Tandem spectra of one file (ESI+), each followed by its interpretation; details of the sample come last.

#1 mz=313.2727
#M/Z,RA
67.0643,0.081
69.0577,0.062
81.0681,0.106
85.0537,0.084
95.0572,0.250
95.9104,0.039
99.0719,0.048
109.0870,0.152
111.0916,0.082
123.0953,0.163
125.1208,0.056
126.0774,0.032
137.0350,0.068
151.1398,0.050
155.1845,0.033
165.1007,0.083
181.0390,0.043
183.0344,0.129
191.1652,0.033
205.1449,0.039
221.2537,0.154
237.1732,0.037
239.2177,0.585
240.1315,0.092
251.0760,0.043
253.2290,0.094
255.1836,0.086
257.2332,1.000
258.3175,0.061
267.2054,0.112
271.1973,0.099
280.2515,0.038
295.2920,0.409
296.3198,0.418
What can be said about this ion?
Composition C19H37O3+; not identified further. This scan alone may not settle the call. Elutes at 47.3 min.

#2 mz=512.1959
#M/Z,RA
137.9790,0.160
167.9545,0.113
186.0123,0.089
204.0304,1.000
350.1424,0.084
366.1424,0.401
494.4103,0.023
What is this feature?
Composition C20H34NO14+; not identified further. This scan alone may not settle the call. Elutes at 47.1 min.

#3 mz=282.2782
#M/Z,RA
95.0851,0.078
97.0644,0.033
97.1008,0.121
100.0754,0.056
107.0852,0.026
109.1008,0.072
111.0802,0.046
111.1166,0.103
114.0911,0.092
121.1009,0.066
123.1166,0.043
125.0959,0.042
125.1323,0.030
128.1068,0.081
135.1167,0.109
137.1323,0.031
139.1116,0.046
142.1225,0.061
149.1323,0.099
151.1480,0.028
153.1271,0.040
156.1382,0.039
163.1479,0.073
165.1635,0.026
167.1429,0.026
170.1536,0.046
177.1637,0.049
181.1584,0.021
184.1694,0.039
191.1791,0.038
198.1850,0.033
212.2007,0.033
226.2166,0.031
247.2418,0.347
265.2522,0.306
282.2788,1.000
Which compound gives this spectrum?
Tentatively the lipid FA 18:1 amide (C18H35NO, [M+H]+). Confidence 0.61. Elutes at 47.1 min.
Peak assignments: m/z 282.2788 C18H36NO+ precursor | m/z 265.2522 C18H33O+ (loss of NH3) | m/z 247.2418 C18H31+ (loss of H2O + NH3) | m/z 226.2166 C14H28NO+ (loss of C4H8) | m/z 212.2007 C13H26NO+ (loss of C5H10) | m/z 198.1850 C12H24NO+ (loss of C6H12) | m/z 184.1694 C11H22NO+ (loss of C7H14) | m/z 181.1584 C12H21O+ (loss of C6H15N) | m/z 170.1536 C10H20NO+ (loss of C8H16) | m/z 167.1429 C11H19O+ (loss of C7H17N) | m/z 165.1635 C12H21+ (loss of C6H15NO) | m/z 156.1382 C9H18NO+ (loss of C9H18) | m/z 153.1271 C10H17O+ (loss of C8H19N) | m/z 151.1480 C11H19+ (loss of C7H17NO) | m/z 149.1323 C11H17+ (loss of C7H19NO) | m/z 142.1225 C8H16NO+ (loss of C10H20) | m/z 139.1116 C9H15O+ (loss of C9H21N) | m/z 137.1323 C10H17+ (loss of C8H19NO) | m/z 135.1167 C10H15+ (loss of C8H21NO) | m/z 128.1068 C7H14NO+ (loss of C11H22) | m/z 125.1323 C9H17+ (loss of C9H19NO) | m/z 125.0959 C8H13O+ (loss of C10H23N) | m/z 123.1166 C9H15+ (loss of C9H21NO) | m/z 121.1009 C9H13+ (loss of C9H23NO) | m/z 114.0911 C6H12NO+ (loss of C12H24) | m/z 111.1166 C8H15+ (loss of C10H21NO) | m/z 111.0802 C7H11O+ (loss of C11H25N) | m/z 109.1008 C8H13+ (loss of C10H23NO) | m/z 107.0852 C8H11+ (loss of C10H25NO) | m/z 100.0754 C5H10NO+ (loss of C13H26) | m/z 97.1008 C7H13+ (loss of C11H23NO) | m/z 97.0644 C6H9O+ (loss of C12H27N) | m/z 95.0851 C7H11+ (loss of C11H25NO)

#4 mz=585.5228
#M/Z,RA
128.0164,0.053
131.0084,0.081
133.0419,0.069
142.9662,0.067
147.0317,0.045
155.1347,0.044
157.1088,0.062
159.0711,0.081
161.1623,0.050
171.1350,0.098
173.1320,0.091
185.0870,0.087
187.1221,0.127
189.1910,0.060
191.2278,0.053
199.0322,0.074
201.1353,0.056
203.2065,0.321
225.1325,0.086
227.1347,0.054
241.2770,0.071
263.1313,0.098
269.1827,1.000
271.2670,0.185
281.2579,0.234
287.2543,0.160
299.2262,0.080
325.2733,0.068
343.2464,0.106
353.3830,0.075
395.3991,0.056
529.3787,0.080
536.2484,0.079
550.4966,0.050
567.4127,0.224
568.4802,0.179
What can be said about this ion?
Best ion formula, uncertain: C39H69O3+. This scan alone may not settle the call. Much of the strong signal is not assigned to this ion. Elutes at 47.4 min.

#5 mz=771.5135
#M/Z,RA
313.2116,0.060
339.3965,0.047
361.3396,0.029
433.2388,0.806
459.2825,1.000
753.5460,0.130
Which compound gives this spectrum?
Likely formula C40H77O10P ([M+Na]+, ion C40H77NaO10P+). Likely class: Glycerophospholipids. This scan alone may not settle the call. Confidence 0.72. Elutes at 46.9 min.
Peak assignments: m/z 459.2825 C22H45NaO6P+

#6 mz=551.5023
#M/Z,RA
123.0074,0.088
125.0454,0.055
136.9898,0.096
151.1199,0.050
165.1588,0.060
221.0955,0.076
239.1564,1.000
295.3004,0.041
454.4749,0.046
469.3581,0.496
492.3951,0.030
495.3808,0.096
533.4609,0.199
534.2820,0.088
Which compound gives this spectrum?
Composition C35H67O4+; not identified further. This scan alone may not settle the call. Elutes at 47.4 min.

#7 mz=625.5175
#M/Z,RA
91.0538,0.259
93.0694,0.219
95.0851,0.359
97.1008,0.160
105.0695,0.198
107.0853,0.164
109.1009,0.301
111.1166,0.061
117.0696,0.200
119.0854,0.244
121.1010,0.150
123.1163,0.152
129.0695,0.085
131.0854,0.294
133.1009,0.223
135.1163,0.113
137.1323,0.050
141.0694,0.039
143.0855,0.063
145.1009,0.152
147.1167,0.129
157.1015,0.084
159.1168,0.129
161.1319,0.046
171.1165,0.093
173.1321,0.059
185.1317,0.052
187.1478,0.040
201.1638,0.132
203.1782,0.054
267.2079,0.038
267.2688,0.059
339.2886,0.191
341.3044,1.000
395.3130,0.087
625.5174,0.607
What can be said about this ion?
Best ion formula, uncertain: C41H69O4+. Elutes at 47.2 min.
Peak assignments: m/z 625.5174 C41H69O4+ precursor | m/z 341.3044 C21H41O3+ | m/z 339.2886 C21H39O3+ | m/z 267.2688 C18H35O+ | m/z 203.1782 C15H23+ | m/z 201.1638 C15H21+ | m/z 185.1317 C14H17+ | m/z 173.1321 C13H17+ | m/z 171.1165 C13H15+ | m/z 161.1319 C12H17+ | m/z 159.1168 C12H15+ | m/z 157.1015 C12H13+ | m/z 147.1167 C11H15+ | m/z 145.1009 C11H13+ | m/z 143.0855 C11H11+ | m/z 137.1323 C10H17+ | m/z 135.1163 C10H15+ | m/z 133.1009 C10H13+ | m/z 131.0854 C10H11+ | m/z 129.0695 C10H9+ | m/z 123.1163 C9H15+ | m/z 121.1010 C9H13+ | m/z 119.0854 C9H11+ | m/z 117.0696 C9H9+ | m/z 111.1166 C8H15+ | m/z 109.1009 C8H13+ | m/z 107.0853 C8H11+ | m/z 105.0695 C8H9+ | m/z 97.1008 C7H13+ | m/z 95.0851 C7H11+ | m/z 93.0694 C7H9+ | m/z 91.0538 C7H7+

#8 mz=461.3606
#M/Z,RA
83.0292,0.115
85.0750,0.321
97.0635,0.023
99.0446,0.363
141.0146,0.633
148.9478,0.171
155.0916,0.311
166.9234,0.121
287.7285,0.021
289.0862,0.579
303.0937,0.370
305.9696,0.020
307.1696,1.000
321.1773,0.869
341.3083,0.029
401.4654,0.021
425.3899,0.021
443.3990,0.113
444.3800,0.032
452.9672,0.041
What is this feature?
Best ion formula, uncertain: C29H49O4+. This scan alone may not settle the call. Much of the strong signal is not assigned to this ion. Elutes at 47.3 min.

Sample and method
Organism or sample type: Homo sapiens
MS platform: LTQ Orbitrap Velos
Time: 3 hours
Treatment: MERS-CoV delta16 mutant infection
Material: Calu-3 2B4 cells
Method: lipidomics, positive mode
Title: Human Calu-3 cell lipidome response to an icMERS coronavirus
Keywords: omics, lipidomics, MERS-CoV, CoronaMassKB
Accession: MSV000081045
